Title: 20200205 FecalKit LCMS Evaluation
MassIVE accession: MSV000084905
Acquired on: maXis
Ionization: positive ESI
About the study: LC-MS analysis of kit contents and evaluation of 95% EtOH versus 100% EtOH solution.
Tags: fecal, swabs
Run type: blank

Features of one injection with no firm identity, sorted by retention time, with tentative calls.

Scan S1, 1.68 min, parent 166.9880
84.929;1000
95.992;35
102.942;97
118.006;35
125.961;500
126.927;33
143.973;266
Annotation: Reads as inorganic or metal-containing ion.

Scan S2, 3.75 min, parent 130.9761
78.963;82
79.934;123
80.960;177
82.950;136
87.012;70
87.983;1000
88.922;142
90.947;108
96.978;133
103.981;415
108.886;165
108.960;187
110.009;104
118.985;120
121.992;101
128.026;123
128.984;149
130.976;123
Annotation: Reads as inorganic or metal-containing ion.

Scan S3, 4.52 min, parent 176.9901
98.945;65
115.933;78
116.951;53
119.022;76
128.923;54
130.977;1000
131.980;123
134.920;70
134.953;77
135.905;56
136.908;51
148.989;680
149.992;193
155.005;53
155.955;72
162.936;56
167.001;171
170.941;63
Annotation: Reads as inorganic or metal-containing ion.

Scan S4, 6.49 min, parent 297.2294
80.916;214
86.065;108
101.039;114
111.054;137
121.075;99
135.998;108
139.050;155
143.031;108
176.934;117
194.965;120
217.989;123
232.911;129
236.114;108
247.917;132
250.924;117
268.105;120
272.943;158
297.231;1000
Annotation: No formula scored well. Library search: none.

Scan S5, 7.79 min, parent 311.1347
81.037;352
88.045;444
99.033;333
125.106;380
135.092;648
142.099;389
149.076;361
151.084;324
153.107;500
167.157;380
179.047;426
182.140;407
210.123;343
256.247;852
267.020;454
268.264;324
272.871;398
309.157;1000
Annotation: No formula scored well. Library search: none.

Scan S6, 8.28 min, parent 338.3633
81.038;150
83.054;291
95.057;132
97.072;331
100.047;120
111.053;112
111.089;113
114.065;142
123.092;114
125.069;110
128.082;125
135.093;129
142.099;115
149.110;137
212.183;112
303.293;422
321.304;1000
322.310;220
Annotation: No formula scored well. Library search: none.

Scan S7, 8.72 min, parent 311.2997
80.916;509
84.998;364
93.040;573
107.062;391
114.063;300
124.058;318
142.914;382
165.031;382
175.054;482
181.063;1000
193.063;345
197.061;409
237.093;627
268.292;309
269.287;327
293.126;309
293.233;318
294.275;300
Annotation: Neutral losses: C2H2O to 269.287, HNCO to 268.292. No formula scored well. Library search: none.

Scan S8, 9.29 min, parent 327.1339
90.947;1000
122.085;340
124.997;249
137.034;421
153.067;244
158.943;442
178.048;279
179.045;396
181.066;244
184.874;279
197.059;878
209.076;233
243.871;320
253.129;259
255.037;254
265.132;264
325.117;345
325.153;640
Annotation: No formula scored well. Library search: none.

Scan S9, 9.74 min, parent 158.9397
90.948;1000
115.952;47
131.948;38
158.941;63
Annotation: Reads as inorganic or metal-containing ion.

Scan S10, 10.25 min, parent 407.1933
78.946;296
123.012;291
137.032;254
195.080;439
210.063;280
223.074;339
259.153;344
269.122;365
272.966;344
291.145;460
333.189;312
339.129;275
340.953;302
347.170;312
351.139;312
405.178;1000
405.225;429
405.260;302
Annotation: Neutral losses: C2H4O2 to 347.170, C5H8 to 339.129. No formula scored well. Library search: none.

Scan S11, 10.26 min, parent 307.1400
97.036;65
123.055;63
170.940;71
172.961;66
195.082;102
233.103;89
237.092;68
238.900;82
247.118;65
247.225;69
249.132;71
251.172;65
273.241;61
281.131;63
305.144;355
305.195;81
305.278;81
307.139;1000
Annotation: Neutral losses: C2H4O2 to 247.118. No formula scored well. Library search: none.

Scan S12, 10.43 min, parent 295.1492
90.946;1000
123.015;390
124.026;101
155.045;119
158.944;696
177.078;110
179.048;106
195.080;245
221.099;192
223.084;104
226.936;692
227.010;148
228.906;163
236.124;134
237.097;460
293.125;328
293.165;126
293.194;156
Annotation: No formula scored well. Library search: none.

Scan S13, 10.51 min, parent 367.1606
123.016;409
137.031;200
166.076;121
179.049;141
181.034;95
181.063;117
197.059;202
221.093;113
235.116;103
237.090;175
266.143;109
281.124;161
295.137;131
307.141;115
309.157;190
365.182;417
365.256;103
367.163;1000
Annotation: Neutral losses: C5H8O4 to 235.116. No formula scored well. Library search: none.
